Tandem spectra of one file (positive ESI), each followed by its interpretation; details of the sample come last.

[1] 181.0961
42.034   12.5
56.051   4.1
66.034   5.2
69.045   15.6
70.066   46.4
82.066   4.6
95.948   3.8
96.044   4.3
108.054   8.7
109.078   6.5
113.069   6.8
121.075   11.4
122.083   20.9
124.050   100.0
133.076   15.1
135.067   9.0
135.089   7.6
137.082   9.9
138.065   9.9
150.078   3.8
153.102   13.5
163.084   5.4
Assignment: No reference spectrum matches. Formula: undetermined. Neutral losses: CO to 153.102, C2H4O2 to 121.075. Small ions: 153.102 C8H13N2O+, 137.082 C6H9N4+, 133.076 C8H9N2+, 124.050 C5H6N3O+, 121.075 C7H9N2+, 70.066 C4H8N+, 69.045 C3H5N2+, 66.034 C4H4N+, 42.034 C2H4N+.

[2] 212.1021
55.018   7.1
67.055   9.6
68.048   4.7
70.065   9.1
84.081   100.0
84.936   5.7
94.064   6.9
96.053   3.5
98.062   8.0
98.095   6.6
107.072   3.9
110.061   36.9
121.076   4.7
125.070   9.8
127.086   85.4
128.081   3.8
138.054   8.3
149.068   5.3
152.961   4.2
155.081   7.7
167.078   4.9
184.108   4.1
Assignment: Ion formula probably C9H14N3O3+. Confidence 0.88.
Fragment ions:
  184.108: C8H14N3O2+ (CO lost)
  155.081: C7H11N2O2+ (C2H3NO lost)
  138.054: C7H8NO2+ (C2H6N2O lost)
  127.086: C6H11N2O+ (C3H3NO2 lost)
  121.076: C7H9N2+ (C2H5NO3 lost)
  84.081: C5H10N+
  70.065: C4H8N+
  67.055: C5H7+
  55.018: C3H3O+

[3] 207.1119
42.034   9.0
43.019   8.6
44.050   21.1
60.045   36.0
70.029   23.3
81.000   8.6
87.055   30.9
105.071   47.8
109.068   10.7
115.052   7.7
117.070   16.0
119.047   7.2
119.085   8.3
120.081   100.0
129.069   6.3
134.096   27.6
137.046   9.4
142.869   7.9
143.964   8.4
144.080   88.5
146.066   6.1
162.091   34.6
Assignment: C11H15N2O2+; most likely C11H14N2O2 as [M+H]+. No structure assigned. Confidence 0.85.
Fragment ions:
  162.091: C10H12NO+ (CH3NO lost)
  144.080: C10H10N+ (CH5NO2 lost)
  134.096: C9H12N+ (C2H3NO2 lost)
  129.069: C10H9+ (CH6N2O2 lost)
  120.081: C8H10N+ (C3H5NO2 lost)
  119.085: C9H11+ (C2H4N2O2 lost)
  117.070: C9H9+ (C2H6N2O2 lost)
  105.071: C8H9+
  87.055: C3H7N2O+
  70.029: C3H4NO+
  44.050: C2H6N+
  42.034: C2H4N+
Structure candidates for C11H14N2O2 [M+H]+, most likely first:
  14% NC(=O)C1COC(c2ccccc2)CN1 (in silico)
  86% something else

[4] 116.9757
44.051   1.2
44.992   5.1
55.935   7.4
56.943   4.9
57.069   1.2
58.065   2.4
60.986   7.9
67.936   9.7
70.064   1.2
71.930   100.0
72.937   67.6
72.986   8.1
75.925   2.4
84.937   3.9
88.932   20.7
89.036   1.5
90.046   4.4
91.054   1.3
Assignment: Likely inorganic or metal-containing ion. Confidence 0.80.

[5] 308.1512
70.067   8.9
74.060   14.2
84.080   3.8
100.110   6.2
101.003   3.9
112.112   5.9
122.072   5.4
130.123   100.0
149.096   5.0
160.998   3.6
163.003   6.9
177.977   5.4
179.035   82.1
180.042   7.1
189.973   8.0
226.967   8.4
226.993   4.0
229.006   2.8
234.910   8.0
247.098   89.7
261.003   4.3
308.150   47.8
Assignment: [M+H]+ of C16H22ClN3O; best candidate, uncertain: Cletoquine, CC(CCCNCCO)Nc1ccnc2cc(Cl)ccc12. Likely class: Quinolines and derivatives. A better scan would help confirm this. Confidence 0.53.
Fragment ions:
  308.150: C16H23ClN3O+ (precursor)
  247.098: C14H16ClN2+ (C2H7NO lost)
  149.096: C10H13O+
  130.123: C7H16NO+
  122.072: C5H13ClN+
  112.112: C7H14N+
  74.060: C3H8NO+
Structure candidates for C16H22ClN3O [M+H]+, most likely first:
  53% Cletoquine, CC(CCCNCCO)Nc1ccnc2cc(Cl)ccc12
  47% something else

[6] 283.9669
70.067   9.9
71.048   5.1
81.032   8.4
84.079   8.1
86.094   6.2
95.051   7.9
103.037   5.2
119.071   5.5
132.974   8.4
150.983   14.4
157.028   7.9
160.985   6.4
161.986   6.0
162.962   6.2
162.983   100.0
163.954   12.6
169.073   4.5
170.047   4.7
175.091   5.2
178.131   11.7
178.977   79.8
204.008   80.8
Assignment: Probably not a sample metabolite as such: iron adduct ion, FeC9H10NO4S+. Confidence 0.55.

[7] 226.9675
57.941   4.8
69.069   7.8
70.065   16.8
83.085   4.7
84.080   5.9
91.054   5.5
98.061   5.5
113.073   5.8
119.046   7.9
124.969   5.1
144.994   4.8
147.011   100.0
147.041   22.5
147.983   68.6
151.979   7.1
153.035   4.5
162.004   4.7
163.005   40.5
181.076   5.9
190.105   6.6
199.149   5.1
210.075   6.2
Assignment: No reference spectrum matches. Formula: undetermined. Neutral losses: SO3 to 147.011.

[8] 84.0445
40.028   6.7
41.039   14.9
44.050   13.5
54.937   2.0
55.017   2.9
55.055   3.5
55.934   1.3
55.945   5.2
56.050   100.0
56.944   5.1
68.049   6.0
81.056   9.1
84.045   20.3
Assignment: C4H6NO+; most likely C4H5NO as [M+H]+. No structure assigned. Confidence 0.75.
Fragment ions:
  84.045: C4H6NO+ (precursor)
  56.050: C3H6N+ (CO lost)
  41.039: C3H5+ (HNCO lost)
Structure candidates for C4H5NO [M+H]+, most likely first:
  7% 1H-pyrrol-2-ol, Oc1ccc[nH]1
  5% 3-methylideneazetidin-2-one, C=C1CNC1=O
  4% allyl isocyanate, C=CCN=C=O
  84% something else

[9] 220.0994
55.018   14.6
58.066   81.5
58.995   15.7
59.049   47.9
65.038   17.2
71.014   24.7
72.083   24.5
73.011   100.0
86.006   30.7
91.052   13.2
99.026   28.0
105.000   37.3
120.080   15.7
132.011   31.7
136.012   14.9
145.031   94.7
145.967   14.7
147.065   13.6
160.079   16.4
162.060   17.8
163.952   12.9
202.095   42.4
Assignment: Ion formula probably C9H18NO3S+. Confidence 0.59.
Fragment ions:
  160.079: C7H14NOS+ (C2H4O2 lost)
  145.031: C6H9O2S+ (C3H9NO lost)
  132.011: C4H6NO2S+ (C5H12O lost)
  120.080: C8H10N+
  105.000: C3H5O2S+
  99.026: C5H7S+
  86.006: C3H4NS+
  73.011: C3H5S+
  65.038: C5H5+
  59.049: C3H7O+
  58.995: C2H3S+
  58.066: C3H8N+
  55.018: C3H3O+

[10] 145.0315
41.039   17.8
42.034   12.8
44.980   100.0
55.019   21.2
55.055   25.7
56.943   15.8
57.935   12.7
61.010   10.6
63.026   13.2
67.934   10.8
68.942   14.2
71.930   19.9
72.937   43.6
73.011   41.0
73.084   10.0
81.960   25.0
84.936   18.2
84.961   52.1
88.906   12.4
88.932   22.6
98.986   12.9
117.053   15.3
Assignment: Ion formula probably C6H9O2S+. Possibly formed in the source. Some main peaks are unassigned, so the spectrum may be mixed.

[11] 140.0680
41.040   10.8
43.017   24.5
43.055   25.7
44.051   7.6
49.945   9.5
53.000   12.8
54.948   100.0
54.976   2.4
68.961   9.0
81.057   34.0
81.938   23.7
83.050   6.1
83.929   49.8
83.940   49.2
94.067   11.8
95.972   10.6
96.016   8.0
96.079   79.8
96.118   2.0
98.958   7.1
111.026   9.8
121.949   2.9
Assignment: Ion formula probably C5H11NNaO2+. This spectrum alone may not be enough to confirm it. Some main peaks are unassigned, so the spectrum may be mixed.

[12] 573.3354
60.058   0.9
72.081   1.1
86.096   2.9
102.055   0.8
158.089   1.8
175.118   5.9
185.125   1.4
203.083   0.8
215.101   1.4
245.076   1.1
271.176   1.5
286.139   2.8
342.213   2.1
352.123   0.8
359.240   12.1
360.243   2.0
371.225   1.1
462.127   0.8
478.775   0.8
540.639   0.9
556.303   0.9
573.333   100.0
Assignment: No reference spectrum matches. Formula: undetermined. Small ions: 102.055 C4H8NO2+, 86.096 C5H12N+, 72.081 C4H10N+.

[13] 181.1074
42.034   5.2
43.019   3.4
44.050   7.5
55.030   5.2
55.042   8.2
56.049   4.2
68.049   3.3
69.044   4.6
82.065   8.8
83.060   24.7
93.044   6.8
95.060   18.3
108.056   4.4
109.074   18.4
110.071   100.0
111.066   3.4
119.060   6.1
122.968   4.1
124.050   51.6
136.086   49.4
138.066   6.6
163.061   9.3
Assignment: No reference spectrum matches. Tentative formulas, best first: C8H13N4O+ (74% of fragment height). If C8H13N4O+: fragments: 138.066 C6H8N3O+, 136.086 C7H10N3+, 124.050 C5H6N3O+, 119.060 C7H7N2+, 110.071 C5H8N3+, 108.056 C5H6N3+, 95.060 C5H7N2+, 93.044 C5H5N2+, 83.060 C4H7N2+, 82.065 C5H8N+, 69.044 C3H5N2+, 56.049 C3H6N+, 55.030 C2H3N2+, 44.050 C2H6N+, 42.034 C2H4N+. Neutral losses: CH3NO to 136.086.

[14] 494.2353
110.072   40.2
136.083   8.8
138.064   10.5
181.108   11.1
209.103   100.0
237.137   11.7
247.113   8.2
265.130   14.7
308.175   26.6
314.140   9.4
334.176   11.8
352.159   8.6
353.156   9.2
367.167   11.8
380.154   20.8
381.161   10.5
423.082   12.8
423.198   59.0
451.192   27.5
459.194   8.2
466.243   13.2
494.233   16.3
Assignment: Ion formula probably C21H32N7O7+. Likely class: Polypeptides. Confidence 0.79.
Fragment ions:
  494.233: C21H32N7O7+ (precursor)
  451.192: C19H27N6O7+ (C2H5N lost)
  423.198: C18H27N6O6+ (C3H5NO lost)
  353.156: C14H21N6O5+
  308.175: C19H22N3O+
  247.113: C7H15N6O4+
  209.103: C9H13N4O2+
  181.108: C8H13N4O+
  110.072: C5H8N3+

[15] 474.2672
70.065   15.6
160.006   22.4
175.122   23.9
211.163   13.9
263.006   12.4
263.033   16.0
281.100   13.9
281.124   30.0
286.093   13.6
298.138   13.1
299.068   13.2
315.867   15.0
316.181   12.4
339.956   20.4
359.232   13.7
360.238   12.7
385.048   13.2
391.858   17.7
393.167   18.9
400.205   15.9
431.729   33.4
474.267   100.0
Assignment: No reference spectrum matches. Formula: undetermined. Small ions: 70.065 C4H8N+.

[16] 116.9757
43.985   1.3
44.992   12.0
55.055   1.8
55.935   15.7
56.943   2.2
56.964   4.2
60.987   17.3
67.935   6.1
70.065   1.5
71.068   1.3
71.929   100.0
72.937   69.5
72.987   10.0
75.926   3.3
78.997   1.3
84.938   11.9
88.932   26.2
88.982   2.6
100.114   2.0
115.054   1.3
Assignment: Likely inorganic or metal-containing ion. Confidence 0.80.

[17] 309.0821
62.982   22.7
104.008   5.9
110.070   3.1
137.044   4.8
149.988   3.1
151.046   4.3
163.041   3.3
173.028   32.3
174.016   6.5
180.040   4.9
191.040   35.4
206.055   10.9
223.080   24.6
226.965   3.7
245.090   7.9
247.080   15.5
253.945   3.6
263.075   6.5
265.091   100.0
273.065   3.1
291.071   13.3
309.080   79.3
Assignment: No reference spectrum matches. Formula: undetermined. Neutral losses: H2O to 291.071, CO2 to 265.091.

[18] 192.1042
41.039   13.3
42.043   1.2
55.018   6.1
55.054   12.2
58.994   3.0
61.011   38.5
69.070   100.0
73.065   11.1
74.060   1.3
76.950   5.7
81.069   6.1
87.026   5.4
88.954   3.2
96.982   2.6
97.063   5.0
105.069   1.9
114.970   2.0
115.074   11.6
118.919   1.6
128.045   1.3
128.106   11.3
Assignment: Ion formula probably C8H18NO2S+. This spectrum alone may not be enough to confirm it. Confidence 0.71.
Fragment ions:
  128.106: C7H14NO+ (CH4OS lost)
  87.026: C4H7S+
  81.069: C6H9+
  73.065: C4H9O+
  69.070: C5H9+
  61.011: C2H5S+
  55.054: C4H7+
  55.018: C3H3O+
  41.039: C3H5+
Structure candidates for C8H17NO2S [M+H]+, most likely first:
  15% 6-(2-aminoethylsulfanyl)hexanoic acid, NCCSCCCCCC(=O)O
  8% O=C(O)CCCCCNCCS (in silico)
  77% something else

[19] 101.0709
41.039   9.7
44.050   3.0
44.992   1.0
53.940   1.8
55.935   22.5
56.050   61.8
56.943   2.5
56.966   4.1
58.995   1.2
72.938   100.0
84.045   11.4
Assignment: Ion formula probably C4H9N2O+. This spectrum alone may not be enough to confirm it. Some main peaks are unassigned, so the spectrum may be mixed.

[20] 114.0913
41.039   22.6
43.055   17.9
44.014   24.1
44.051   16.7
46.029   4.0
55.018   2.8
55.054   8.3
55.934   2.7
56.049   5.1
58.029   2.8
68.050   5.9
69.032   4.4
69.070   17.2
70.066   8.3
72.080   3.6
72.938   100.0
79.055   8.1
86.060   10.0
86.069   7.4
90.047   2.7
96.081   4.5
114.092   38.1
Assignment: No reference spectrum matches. Formula: undetermined. Neutral losses: C2H4 to 86.060, CH3NO to 69.070. Small ions: 86.060 C4H8NO+, 69.070 C5H9+, 68.050 C4H6N+, 56.049 C3H6N+, 55.054 C4H7+.

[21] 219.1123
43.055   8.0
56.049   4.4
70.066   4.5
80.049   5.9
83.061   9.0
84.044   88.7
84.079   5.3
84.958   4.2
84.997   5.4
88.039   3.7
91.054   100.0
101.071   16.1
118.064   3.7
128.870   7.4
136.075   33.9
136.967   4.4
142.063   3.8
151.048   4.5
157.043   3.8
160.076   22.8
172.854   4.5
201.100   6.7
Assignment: C12H15N2O2+; most likely C12H14N2O2 as [M+H]+. No structure assigned. Confidence 0.81.
Fragment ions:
  160.076: C10H10NO+ (C2H5NO lost)
  136.075: C8H10NO+ (C4H5NO lost)
  101.071: C4H9N2O+
  91.054: C7H7+
  84.044: C4H6NO+
  83.061: C4H7N2+
  80.049: C5H6N+
  70.066: C4H8N+
  56.049: C3H6N+
  43.055: C3H7+

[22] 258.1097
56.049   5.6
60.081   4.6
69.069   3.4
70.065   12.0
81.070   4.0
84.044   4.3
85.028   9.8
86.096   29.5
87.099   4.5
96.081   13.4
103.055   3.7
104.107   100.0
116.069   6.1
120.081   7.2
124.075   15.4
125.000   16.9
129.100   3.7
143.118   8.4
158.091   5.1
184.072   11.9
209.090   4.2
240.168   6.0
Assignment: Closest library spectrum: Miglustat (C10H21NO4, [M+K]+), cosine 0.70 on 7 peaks; too weak to name it. Tentative formulas, best first: C8H21NO6P+ (64% of fragment height). Small ions: 120.081 C8H10N+, 104.107 C5H14NO+, 96.081 C6H10N+, 86.096 C5H12N+, 85.028 C4H5O2+, 70.065 C4H8N+, 56.049 C3H6N+.

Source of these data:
Organism or sample type: Homo sapiens
Acquired on: 6545 Q-TOF LC/MS
Study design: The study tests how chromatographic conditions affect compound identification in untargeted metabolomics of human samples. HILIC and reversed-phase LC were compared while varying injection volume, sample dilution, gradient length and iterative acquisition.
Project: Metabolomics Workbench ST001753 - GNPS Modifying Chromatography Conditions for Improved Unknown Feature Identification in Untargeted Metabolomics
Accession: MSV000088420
